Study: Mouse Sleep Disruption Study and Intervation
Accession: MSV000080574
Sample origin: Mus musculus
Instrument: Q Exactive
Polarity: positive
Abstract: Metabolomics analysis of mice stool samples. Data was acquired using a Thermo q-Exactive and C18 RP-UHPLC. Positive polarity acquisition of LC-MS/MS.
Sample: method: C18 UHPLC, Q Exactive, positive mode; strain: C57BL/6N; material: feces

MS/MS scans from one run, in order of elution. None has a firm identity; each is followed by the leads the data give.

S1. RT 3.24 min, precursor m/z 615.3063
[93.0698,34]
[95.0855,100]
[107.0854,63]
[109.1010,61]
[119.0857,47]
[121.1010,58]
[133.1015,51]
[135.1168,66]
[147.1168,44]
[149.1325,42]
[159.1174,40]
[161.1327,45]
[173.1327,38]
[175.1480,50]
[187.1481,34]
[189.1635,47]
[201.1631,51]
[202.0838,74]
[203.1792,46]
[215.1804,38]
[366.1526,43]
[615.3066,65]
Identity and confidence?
Fragments with one fitting formula: 173.1327 C13H17+, 161.1327 C12H17+, 159.1174 C12H15+, 149.1325 C11H17+, 147.1168 C11H15+, 135.1168 C10H15+, 133.1015 C10H13+, 121.1010 C9H13+, 119.0857 C9H11+, 109.1010 C8H13+, 107.0854 C8H11+, 95.0855 C7H11+, 93.0698 C7H9+.

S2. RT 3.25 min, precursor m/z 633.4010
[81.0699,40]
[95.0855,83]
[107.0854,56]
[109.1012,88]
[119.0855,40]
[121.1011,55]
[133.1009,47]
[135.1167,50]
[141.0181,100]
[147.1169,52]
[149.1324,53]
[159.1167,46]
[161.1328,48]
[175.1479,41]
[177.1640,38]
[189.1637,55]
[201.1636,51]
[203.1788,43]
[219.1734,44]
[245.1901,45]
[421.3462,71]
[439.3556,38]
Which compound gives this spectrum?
Fragments with one fitting formula: 161.1328 C12H17+, 159.1167 C12H15+, 149.1324 C11H17+, 147.1169 C11H15+, 135.1167 C10H15+, 133.1009 C10H13+, 121.1011 C9H13+, 119.0855 C9H11+, 109.1012 C8H13+, 107.0854 C8H11+, 95.0855 C7H11+, 81.0699 C6H9+.

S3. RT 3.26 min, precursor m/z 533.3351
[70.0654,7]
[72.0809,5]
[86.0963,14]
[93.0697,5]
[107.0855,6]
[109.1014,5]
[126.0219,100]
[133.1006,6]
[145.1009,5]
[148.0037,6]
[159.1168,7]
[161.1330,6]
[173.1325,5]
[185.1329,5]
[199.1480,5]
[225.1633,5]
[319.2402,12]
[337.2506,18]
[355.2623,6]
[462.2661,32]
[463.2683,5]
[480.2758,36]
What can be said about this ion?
Fragments with one fitting formula: 161.1330 C12H17+, 159.1168 C12H15+, 145.1009 C11H13+, 133.1006 C10H13+, 109.1014 C8H13+, 107.0855 C8H11+, 86.0963 C5H12N+, 70.0654 C4H8N+.

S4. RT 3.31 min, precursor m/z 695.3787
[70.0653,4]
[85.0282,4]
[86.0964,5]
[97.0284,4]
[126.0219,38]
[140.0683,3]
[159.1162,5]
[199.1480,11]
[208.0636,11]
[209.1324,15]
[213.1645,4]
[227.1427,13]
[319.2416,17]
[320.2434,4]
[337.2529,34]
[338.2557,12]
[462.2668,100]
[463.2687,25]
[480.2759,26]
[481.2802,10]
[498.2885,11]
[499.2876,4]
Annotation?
Tentatively CC(CCC(=O)NCCS(=O)(=O)O)C1CCC2C3C(O)CC4CC(OC5OC(CO)C(O)C(O)C5O)CCC4(C)C3CC(O)C12C or a related isomer (C32H55NO12S, [M+NH4]+). Confidence 0.52.
Structure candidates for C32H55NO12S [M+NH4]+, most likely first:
- CC(CCC(=O)NCCS(=O)(=O)O)C1CCC2C3C(O)CC4CC(OC5OC(CO)C(O)C(O)C5O)CCC4(C)C3CC(O)C12C: 0.19
- other: 0.81
Peak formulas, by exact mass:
- 86.0964 = C5H12N+
- 126.0219 = C2H8NO3S+
- 159.1162 = C12H15+
- 199.1480 = C15H19+
- 208.0636 = C7H14NO4S+
- 213.1645 = C16H21+
- 227.1427 = C16H19O+
- 462.2668 = C22H40NO9+

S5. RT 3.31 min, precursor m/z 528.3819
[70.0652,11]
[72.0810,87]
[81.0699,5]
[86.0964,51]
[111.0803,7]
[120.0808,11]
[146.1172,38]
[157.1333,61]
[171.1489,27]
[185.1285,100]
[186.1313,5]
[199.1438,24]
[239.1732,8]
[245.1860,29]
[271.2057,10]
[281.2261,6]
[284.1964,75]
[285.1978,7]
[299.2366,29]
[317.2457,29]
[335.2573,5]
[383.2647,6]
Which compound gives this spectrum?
Fragments with one fitting formula: 120.0808 C8H10N+, 86.0964 C5H12N+, 81.0699 C6H9+, 72.0810 C4H10N+, 70.0652 C4H8N+. Commonly read as 86.0964 (leucine or isoleucine immonium), though other structures fit.

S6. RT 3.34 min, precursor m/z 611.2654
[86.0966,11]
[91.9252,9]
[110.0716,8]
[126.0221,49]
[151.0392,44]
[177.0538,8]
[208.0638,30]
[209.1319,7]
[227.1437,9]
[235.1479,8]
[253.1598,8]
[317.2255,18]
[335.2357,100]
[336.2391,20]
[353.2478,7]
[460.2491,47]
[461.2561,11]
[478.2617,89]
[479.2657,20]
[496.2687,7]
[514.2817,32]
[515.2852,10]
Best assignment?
C26H47N2O10S2+; most likely C26H43NO10S2 as [M+NH4]+. No structure assigned. Confidence 0.80.
Peak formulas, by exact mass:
- 86.0966 = C5H12N+
- 126.0221 = C2H8NO3S+
- 151.0392 = C8H7O3+
- 177.0538 = C10H9O3+
- 208.0638 = C7H14NO4S+
- 227.1437 = C16H19O+
- 253.1598 = C18H21O+
- 460.2491 = C23H40O7S+•
- 461.2561 = C23H41O7S+
- 478.2617 = C22H40NO10+
- 514.2817 = C26H44NO7S+ loss of H3NO3S

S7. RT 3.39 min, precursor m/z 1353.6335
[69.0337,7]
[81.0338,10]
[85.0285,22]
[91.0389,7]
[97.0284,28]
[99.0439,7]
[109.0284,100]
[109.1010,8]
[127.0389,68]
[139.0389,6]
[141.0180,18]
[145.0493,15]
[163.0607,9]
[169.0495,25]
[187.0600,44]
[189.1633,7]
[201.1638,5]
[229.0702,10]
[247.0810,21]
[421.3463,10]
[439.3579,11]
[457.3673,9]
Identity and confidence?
Tentative composition C63H101O31+. Confidence 0.78.
Peak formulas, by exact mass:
- 69.0337 = C4H5O+
- 81.0338 = C5H5O+
- 85.0285 = C4H5O2+
- 91.0389 = C3H7O3+
- 97.0284 = C5H5O2+
- 99.0439 = C5H7O2+
- 109.0284 = C6H5O2+
- 109.1010 = C8H13+
- 127.0389 = C6H7O3+
- 139.0389 = C7H7O3+
- 141.0180 = C6H5O4+
- 145.0493 = C6H9O4+
- 163.0607 = C6H11O5+
- 169.0495 = C8H9O4+
- 187.0600 = C8H11O5+
- 189.1633 = C14H21+
- 201.1638 = C15H21+
- 229.0702 = C10H13O6+
- 247.0810 = C10H15O7+
- 421.3463 = C30H45O+
- 439.3579 = C30H47O2+
- 457.3673 = C30H49O3+

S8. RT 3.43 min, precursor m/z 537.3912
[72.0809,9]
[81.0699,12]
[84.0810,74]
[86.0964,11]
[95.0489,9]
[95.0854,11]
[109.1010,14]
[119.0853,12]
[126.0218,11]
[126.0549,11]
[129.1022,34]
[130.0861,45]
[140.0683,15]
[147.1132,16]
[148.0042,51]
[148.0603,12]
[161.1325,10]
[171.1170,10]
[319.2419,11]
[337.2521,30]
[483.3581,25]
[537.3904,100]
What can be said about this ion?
Likely Lys-CA, CC(CCC(=O)NC(CCCCN)C(=O)O)C1CCC2C3C(O)CC4CC(O)CCC4(C)C3CC(O)C12C or a close isomer (C30H52N2O6, [M+H]+). Confidence 0.77.
Structure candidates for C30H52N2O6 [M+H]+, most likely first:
- Lys-CA, CC(CCC(=O)NC(CCCCN)C(=O)O)C1CCC2C3C(O)CC4CC(O)CCC4(C)C3CC(O)C12C: 0.30
- other: 0.70
Peak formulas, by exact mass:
- 72.0809 = C4H10N+
- 81.0699 = C6H9+
- 84.0810 = C5H10N+
- 86.0964 = C5H12N+
- 95.0489 = C6H7O+
- 95.0854 = C7H11+
- 109.1010 = C8H13+
- 119.0853 = C9H11+
- 126.0549 = C6H8NO2+
- 129.1022 = C6H13N2O+
- 130.0861 = C6H12NO2+
- 147.1132 = C6H15N2O2+
- 148.0603 = C5H10NO4+
- 161.1325 = C12H17+
- 171.1170 = C13H15+
- 483.3581 = C30H47N2O3+ loss of 3 H2O
- 537.3904 = C30H53N2O6+ (precursor)

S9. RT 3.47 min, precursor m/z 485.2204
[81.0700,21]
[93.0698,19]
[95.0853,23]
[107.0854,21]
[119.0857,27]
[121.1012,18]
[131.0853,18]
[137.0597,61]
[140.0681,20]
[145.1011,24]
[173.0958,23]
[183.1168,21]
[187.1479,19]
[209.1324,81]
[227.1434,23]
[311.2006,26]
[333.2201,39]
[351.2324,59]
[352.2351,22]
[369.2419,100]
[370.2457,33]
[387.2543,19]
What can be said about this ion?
C24H37O8S+; most likely C24H36O8S as [M+H]+. No structure assigned. Likely class: Steroids and steroid derivatives. Confidence 0.83.
Peak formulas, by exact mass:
- 81.0700 = C6H9+
- 93.0698 = C7H9+
- 95.0853 = C7H11+
- 107.0854 = C8H11+
- 119.0857 = C9H11+
- 121.1012 = C9H13+
- 131.0853 = C10H11+
- 137.0597 = C8H9O2+
- 145.1011 = C11H13+
- 173.0958 = C12H13O+
- 183.1168 = C14H15+
- 187.1479 = C14H19+
- 209.1324 = C16H17+
- 227.1434 = C16H19O+
- 311.2006 = C21H27O2+
- 387.2543 = C24H35O4+ loss of H2O4S

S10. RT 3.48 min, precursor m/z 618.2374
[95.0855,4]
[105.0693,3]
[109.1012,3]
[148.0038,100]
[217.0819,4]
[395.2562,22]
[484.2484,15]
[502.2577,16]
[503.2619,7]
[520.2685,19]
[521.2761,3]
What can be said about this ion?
Tentatively 3-Sulfocholyltaurine, CC(CCC(=O)NCCS(=O)(=O)O)C1CCC2C3C(O)CC4CC(OS(=O)(=O)O)CCC4(C)C3CC(O)C12C or a related isomer (C26H45NO10S2, [M+Na]+). Confidence 0.51.
Structure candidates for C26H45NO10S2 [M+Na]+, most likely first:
- 3-Sulfocholyltaurine, CC(CCC(=O)NCCS(=O)(=O)O)C1CCC2C3C(O)CC4CC(OS(=O)(=O)O)CCC4(C)C3CC(O)C12C: 0.10
- CC(CCC(=O)NCCS(=O)(=O)O)C1CCC2C3C(OS(=O)(=O)O)CC4CC(O)CCC4(C)C3CC(O)C12C: 0.09
- CC(CCC(=O)NCCS(=O)(=O)O)C1CCC2C3C(OS(=O)(=O)O)C(O)C4CC(O)CCC4(C)C3CCC12C: 0.07
- other: 0.74
Peak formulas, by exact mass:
- 520.2685 = C26H43NNaO6S+ loss of H2O4S

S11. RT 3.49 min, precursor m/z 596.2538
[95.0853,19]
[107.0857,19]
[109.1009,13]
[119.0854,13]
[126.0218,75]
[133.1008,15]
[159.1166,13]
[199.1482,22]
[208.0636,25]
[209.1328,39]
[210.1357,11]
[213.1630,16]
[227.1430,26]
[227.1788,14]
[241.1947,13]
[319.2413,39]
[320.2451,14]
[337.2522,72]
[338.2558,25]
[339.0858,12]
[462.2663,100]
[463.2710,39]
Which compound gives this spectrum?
Tentatively 3-Sulfocholyltaurine, CC(CCC(=O)NCCS(=O)(=O)O)C1CCC2C3C(O)CC4CC(OS(=O)(=O)O)CCC4(C)C3CC(O)C12C or a related isomer (C26H45NO10S2, [M+H]+). Likely class: Steroids and steroid derivatives. Confidence 0.52.
Structure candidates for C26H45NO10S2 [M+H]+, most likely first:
- 3-Sulfocholyltaurine, CC(CCC(=O)NCCS(=O)(=O)O)C1CCC2C3C(O)CC4CC(OS(=O)(=O)O)CCC4(C)C3CC(O)C12C: 0.31
- CC(CCC(=O)NCCS(=O)(=O)O)C1CCC2C3C(OS(=O)(=O)O)CC4CC(O)CCC4(C)C3CC(O)C12C: 0.12
- CC(CCC(=O)NCCS(=O)(=O)O)C1CCC2C3C(OS(=O)(=O)O)C(O)C4CC(O)CCC4(C)C3CCC12C: 0.04
- other: 0.53
Peak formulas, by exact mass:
- 95.0853 = C7H11+
- 107.0857 = C8H11+
- 109.1009 = C8H13+
- 119.0854 = C9H11+
- 126.0218 = C2H8NO3S+
- 133.1008 = C10H13+
- 159.1166 = C12H15+
- 199.1482 = C15H19+
- 208.0636 = C7H14NO4S+
- 209.1328 = C16H17+
- 213.1630 = C16H21+
- 227.1430 = C16H19O+
- 227.1788 = C17H23+
- 241.1947 = C18H25+
- 319.2413 = C24H31+
- 337.2522 = C24H33O+

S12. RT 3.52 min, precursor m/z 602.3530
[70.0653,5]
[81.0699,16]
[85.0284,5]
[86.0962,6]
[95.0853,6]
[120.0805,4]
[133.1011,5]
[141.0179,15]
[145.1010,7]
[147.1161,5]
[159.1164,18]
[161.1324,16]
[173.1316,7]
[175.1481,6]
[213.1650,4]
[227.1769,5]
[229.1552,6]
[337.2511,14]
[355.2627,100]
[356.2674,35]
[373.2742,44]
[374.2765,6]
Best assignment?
Ion formula C30H52NO11+; adduct and structure open.

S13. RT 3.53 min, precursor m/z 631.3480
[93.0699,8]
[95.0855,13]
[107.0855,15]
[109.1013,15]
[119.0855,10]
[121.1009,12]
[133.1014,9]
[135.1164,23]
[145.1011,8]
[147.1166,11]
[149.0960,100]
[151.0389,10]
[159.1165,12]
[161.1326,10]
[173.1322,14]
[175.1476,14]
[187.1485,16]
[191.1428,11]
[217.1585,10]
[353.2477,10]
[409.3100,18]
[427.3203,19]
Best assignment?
Tentative composition C35H51O10+. Confidence 0.53.
Peak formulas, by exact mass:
- 93.0699 = C7H9+
- 95.0855 = C7H11+
- 107.0855 = C8H11+
- 109.1013 = C8H13+
- 119.0855 = C9H11+
- 121.1009 = C9H13+
- 133.1014 = C10H13+
- 135.1164 = C10H15+
- 145.1011 = C11H13+
- 147.1166 = C11H15+
- 149.0960 = C10H13O+
- 151.0389 = C8H7O3+
- 159.1165 = C12H15+
- 161.1326 = C12H17+
- 173.1322 = C13H17+
- 175.1476 = C13H19+
- 187.1485 = C14H19+
- 191.1428 = C13H19O+
- 217.1585 = C15H21O+
- 353.2477 = C24H33O2+
- 409.3100 = C28H41O2+
- 427.3203 = C28H43O3+

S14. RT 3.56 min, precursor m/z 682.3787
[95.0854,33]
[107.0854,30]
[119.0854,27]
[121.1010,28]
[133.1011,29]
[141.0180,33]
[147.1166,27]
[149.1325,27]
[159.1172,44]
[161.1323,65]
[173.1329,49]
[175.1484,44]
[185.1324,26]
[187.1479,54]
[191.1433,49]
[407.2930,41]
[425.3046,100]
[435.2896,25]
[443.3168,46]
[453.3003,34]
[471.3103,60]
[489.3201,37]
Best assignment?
C35H56NO12+; most likely C35H52O12 as [M+NH4]+. No structure assigned. Confidence 0.72.
Peak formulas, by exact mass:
- 95.0854 = C7H11+
- 107.0854 = C8H11+
- 119.0854 = C9H11+
- 121.1010 = C9H13+
- 133.1011 = C10H13+
- 141.0180 = C6H5O4+
- 147.1166 = C11H15+
- 149.1325 = C11H17+
- 159.1172 = C12H15+
- 161.1323 = C12H17+
- 173.1329 = C13H17+
- 175.1484 = C13H19+
- 185.1324 = C14H17+
- 187.1479 = C14H19+
- 191.1433 = C13H19O+
- 407.2930 = C28H39O2+
- 425.3046 = C28H41O3+
- 443.3168 = C28H43O4+
- 453.3003 = C29H41O4+
- 471.3103 = C29H43O5+
- 489.3201 = C29H45O6+

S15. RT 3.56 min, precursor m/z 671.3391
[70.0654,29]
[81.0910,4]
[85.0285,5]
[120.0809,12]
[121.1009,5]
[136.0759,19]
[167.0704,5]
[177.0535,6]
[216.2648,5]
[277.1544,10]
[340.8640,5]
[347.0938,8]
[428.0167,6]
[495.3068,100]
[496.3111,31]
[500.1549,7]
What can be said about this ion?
Neutral losses: C6H8O6 to 495.3068. Fragments with one fitting formula: 136.0759 C8H10NO+, 121.1009 C9H13+, 120.0809 C8H10N+, 85.0285 C4H5O2+, 70.0654 C4H8N+. Commonly read as 136.0759 (tyrosine immonium), 70.0654 (proline immonium), though other structures fit.

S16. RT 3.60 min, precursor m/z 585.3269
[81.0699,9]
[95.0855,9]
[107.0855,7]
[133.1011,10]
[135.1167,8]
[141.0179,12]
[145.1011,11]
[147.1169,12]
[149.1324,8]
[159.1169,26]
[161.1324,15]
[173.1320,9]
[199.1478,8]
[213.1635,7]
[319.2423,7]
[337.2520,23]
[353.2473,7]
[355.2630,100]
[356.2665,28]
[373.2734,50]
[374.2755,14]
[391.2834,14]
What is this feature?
C30H49O11+; most likely C30H48O11 as [M+H]+. No structure assigned. Likely class: Steroids and steroid derivatives. Confidence 0.71.
Structure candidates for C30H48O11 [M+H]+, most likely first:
- hyocholate 6-O-(beta-glucuronate), CC(CCC(=O)O)C1CCC2C3C(O)C(OC4OC(C(=O)O)C(O)C(O)C4O)C4CC(O)CCC4(C)C3CCC12C: 0.08
- CC(CCC(=O)O)C1CCC2C3C(OC4OC(C(=O)O)C(O)C(O)C4O)C(O)C4CC(O)CCC4(C)C3CCC12C: 0.06
- other: 0.86
Peak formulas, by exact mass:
- 81.0699 = C6H9+
- 95.0855 = C7H11+
- 107.0855 = C8H11+
- 133.1011 = C10H13+
- 135.1167 = C10H15+
- 141.0179 = C6H5O4+
- 145.1011 = C11H13+
- 147.1169 = C11H15+
- 149.1324 = C11H17+
- 159.1169 = C12H15+
- 161.1324 = C12H17+
- 173.1320 = C13H17+
- 199.1478 = C15H19+
- 213.1635 = C16H21+
- 319.2423 = C24H31+
- 355.2630 = C24H35O2+
- 373.2734 = C24H37O3+
- 391.2834 = C24H39O4+

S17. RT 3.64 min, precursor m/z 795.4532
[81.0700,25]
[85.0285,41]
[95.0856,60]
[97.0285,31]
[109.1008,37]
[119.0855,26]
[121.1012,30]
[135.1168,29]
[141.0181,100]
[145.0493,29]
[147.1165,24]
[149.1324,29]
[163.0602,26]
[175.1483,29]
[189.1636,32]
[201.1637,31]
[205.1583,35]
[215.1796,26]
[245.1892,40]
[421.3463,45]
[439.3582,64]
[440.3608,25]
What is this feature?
C42H67O14+; most likely C42H66O14 as [M+H]+. No structure assigned. Likely class: Prenol lipids. Confidence 0.86.
Structure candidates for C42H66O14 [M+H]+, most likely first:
- CC1(C)CC(=O)C2(C)CCC3(C)C(=CCC4C5(C)CCC(OC6OC(C(=O)O)C(O)C(O)C6OC6OC(CO)C(O)C(O)C6O)C(C)(CO)C5CCC43C)C2C1: 0.14
- other: 0.86
Peak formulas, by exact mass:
- 81.0700 = C6H9+
- 85.0285 = C4H5O2+
- 95.0856 = C7H11+
- 97.0285 = C5H5O2+
- 109.1008 = C8H13+
- 119.0855 = C9H11+
- 121.1012 = C9H13+
- 135.1168 = C10H15+
- 141.0181 = C6H5O4+
- 145.0493 = C6H9O4+
- 147.1165 = C11H15+
- 149.1324 = C11H17+
- 163.0602 = C6H11O5+
- 175.1483 = C13H19+
- 189.1636 = C14H21+
- 201.1637 = C15H21+
- 205.1583 = C14H21O+
- 215.1796 = C16H23+
- 245.1892 = C17H25O+
- 421.3463 = C30H45O+
- 439.3582 = C30H47O2+

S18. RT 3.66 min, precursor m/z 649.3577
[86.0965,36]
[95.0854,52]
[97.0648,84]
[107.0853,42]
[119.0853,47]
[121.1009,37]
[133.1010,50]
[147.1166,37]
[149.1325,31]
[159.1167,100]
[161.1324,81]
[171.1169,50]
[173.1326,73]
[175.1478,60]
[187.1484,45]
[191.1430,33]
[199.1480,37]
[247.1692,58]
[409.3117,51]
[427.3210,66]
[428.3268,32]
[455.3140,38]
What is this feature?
Fragments with one fitting formula: 173.1326 C13H17+, 171.1169 C13H15+, 161.1324 C12H17+, 159.1167 C12H15+, 149.1325 C11H17+, 147.1166 C11H15+, 133.1010 C10H13+, 121.1009 C9H13+, 119.0853 C9H11+, 107.0853 C8H11+, 95.0854 C7H11+, 86.0965 C5H12N+. Commonly read as 86.0965 (leucine or isoleucine immonium), though other structures fit.

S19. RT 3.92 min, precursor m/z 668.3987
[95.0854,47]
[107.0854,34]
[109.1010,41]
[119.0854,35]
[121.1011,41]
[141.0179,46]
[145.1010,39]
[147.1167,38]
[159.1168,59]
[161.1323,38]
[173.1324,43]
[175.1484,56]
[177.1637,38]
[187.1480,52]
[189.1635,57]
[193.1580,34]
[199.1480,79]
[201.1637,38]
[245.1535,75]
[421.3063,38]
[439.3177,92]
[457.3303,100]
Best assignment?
Tentative composition C35H58NO11+. Confidence 0.59.
Peak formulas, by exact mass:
- 95.0854 = C7H11+
- 107.0854 = C8H11+
- 109.1010 = C8H13+
- 119.0854 = C9H11+
- 121.1011 = C9H13+
- 141.0179 = C6H5O4+
- 145.1010 = C11H13+
- 147.1167 = C11H15+
- 159.1168 = C12H15+
- 161.1323 = C12H17+
- 173.1324 = C13H17+
- 175.1484 = C13H19+
- 177.1637 = C13H21+
- 187.1480 = C14H19+
- 189.1635 = C14H21+
- 193.1580 = C13H21O+
- 199.1480 = C15H19+
- 201.1637 = C15H21+
- 245.1535 = C16H21O2+
- 439.3177 = C29H43O3+
- 457.3303 = C29H45O4+

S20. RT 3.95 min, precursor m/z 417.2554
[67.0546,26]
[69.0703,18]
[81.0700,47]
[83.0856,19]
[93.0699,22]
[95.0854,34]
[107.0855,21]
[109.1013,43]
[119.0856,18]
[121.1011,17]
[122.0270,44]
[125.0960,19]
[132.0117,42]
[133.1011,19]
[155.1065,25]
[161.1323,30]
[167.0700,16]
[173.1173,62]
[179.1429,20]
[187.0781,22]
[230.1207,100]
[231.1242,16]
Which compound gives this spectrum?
Fragments with one fitting formula: 161.1323 C12H17+, 133.1011 C10H13+, 121.1011 C9H13+, 119.0856 C9H11+, 109.1013 C8H13+, 107.0855 C8H11+, 95.0854 C7H11+, 93.0699 C7H9+, 83.0856 C6H11+, 81.0700 C6H9+, 69.0703 C5H9+, 67.0546 C5H7+.

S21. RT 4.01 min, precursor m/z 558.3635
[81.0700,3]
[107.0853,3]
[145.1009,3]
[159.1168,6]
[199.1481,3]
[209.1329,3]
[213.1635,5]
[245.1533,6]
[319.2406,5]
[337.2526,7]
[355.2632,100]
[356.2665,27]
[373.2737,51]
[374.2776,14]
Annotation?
C29H52NO9+; most likely C29H48O9 as [M+NH4]+. No structure assigned. Some main peaks are unassigned, so the spectrum may be mixed.

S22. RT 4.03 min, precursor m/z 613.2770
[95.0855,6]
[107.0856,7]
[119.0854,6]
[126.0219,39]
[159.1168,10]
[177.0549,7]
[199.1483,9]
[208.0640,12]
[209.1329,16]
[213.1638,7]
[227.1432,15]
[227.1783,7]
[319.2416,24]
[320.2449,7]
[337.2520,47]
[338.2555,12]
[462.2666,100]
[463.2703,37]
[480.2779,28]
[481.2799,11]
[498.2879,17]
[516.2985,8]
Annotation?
Tentatively 3-Sulfocholyltaurine, CC(CCC(=O)NCCS(=O)(=O)O)C1CCC2C3C(O)CC4CC(OS(=O)(=O)O)CCC4(C)C3CC(O)C12C or a related isomer (C26H45NO10S2, [M+NH4]+). Likely class: Steroids and steroid derivatives. Confidence 0.52.
Structure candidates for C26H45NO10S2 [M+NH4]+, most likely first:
- 3-Sulfocholyltaurine, CC(CCC(=O)NCCS(=O)(=O)O)C1CCC2C3C(O)CC4CC(OS(=O)(=O)O)CCC4(C)C3CC(O)C12C: 0.23
- CC(CCC(=O)NCCS(=O)(=O)O)C1CCC2C3C(OS(=O)(=O)O)CC4CC(O)CCC4(C)C3CC(O)C12C: 0.14
- CC(CCC(=O)NCCS(=O)(=O)O)C1CCC2C3C(O)CC4CC(O)CCC4(C)C3CC(OS(=O)(=O)O)C12C (in silico): 0.03
- other: 0.60
Peak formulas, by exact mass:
- 95.0855 = C7H11+
- 107.0856 = C8H11+
- 119.0854 = C9H11+
- 126.0219 = C2H8NO3S+
- 159.1168 = C12H15+
- 177.0549 = C10H9O3+
- 199.1483 = C15H19+
- 208.0640 = C7H14NO4S+
- 213.1638 = C16H21+
- 227.1432 = C16H19O+
- 227.1783 = C17H23+
- 462.2666 = C22H40NO9+
- 516.2985 = C26H46NO7S+ loss of H3NO3S
